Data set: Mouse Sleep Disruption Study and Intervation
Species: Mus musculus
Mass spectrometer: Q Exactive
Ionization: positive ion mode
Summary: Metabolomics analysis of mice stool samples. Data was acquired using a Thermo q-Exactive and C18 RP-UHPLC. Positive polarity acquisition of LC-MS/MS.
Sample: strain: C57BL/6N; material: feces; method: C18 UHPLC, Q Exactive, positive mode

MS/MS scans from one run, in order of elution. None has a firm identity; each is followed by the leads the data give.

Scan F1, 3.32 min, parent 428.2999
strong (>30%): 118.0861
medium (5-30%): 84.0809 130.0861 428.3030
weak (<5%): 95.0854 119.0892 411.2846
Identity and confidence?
Tentative formulas, best first: C23H42NO6+, score 0.64. If C23H42NO6+: assigned ions: 130.0861 C6H12NO2+, 118.0861 C5H12NO2+, 95.0854 C7H11+, 84.0809 C5H10N+.

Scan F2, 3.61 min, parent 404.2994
strong (>30%): 104.0705 [C4H10NO2+]
medium (5-30%): 81.0701 [C6H9+] 86.0600 [C4H8NO+] 95.0855 [C7H11+] 107.0853 [C8H11+] 109.1010 [C8H13+] 111.0802 [C7H11O+] 121.1010 [C9H13+] 133.1010 [C10H13+] 204.1586 [C10H22NO3+] 305.2454 [C20H33O2+ (CH9NO4 lost)] 351.2313 369.2411 404.3017 [C21H42NO6+ (precursor)]
Annotation?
A weak lead: CAR 14:0;O2, C21H41NO6, [M+H]+. This scan alone may not settle the call.

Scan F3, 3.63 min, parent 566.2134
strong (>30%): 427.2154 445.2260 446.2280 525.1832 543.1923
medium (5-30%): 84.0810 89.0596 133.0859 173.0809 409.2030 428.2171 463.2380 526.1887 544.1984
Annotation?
Low-mass fragments fit 89.0596 C4H9O2+, 84.0810 C5H10N+.

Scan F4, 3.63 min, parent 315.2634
strong (>30%): 212.2007 [C13H26NO+]
medium (5-30%): 133.0646 [C9H9O+] 149.0596 [C9H9O2+] 213.2040
weak (<5%): 81.0700 [C6H9+] 107.0491 [C7H7O+] 155.1431 [C10H19O+]
What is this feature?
Tentatively 2-[3-(decanoylamino)propyl-dimethylazaniumyl]acetate, CCCCCCCCCC(=O)NCCC[N+](C)(C)CC(=O)[O-] (C17H34N2O3, [M+H]+).
Chance of each structure for C17H34N2O3 [M+H]+: 2-[3-(decanoylamino)propyl-dimethylazaniumyl]acetate, CCCCCCCCCC(=O)NCCC[N+](C)(C)CC(=O)[O-] (0.51); none of these (0.49)

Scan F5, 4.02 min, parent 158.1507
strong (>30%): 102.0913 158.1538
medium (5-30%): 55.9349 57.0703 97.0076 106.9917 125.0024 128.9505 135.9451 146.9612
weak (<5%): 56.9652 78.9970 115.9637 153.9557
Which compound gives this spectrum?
No annotation.

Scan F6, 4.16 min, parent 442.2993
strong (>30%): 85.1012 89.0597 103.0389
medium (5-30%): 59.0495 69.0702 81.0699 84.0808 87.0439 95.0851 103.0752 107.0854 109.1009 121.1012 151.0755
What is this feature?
Low-mass fragments fit 121.1012 C9H13+, 109.1009 C8H13+, 107.0854 C8H11+, 103.0389 C4H7O3+, 95.0851 C7H11+, 89.0597 C4H9O2+, 87.0439 C4H7O2+, 85.1012 C6H13+, 84.0808 C5H10N+, 81.0699 C6H9+, 69.0702 C5H9+, 59.0495 C3H7O+. Tentative formulas, best first: C20H44NO9+, score 0.49.

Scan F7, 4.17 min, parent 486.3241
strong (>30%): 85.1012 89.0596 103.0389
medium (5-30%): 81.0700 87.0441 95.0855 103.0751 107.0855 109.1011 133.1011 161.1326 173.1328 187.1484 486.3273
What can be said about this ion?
Low-mass fragments fit 173.1328 C13H17+, 161.1326 C12H17+, 133.1011 C10H13+, 109.1011 C8H13+, 107.0855 C8H11+, 103.0389 C4H7O3+, 95.0855 C7H11+, 89.0596 C4H9O2+, 87.0441 C4H7O2+, 85.1012 C6H13+, 81.0700 C6H9+.

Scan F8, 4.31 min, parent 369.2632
strong (>30%): 369.2603 [C21H37O5+ (precursor)]
medium (5-30%): 95.0855 [C7H11+]
weak (<5%): 55.0547 [C4H7+] 67.0545 [C5H7+] 72.0809 81.0698 [C6H9+] 93.0695 [C7H9+] 105.0699 [C8H9+] 107.0851 [C8H11+] 109.0652 [C7H9O+] 109.1010 [C8H13+] 124.0867 133.1010 [C10H13+] 145.1005 [C11H13+]
Best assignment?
Best ion formula, uncertain: C21H37O5+.
Chance of each structure for C21H36O5 [M+H]+: Beta-Cortol, CC12CCC(O)CC1CCC1C2C(O)CC2(C)C1CCC2(O)C(O)CO (0.26); none of these (0.74)
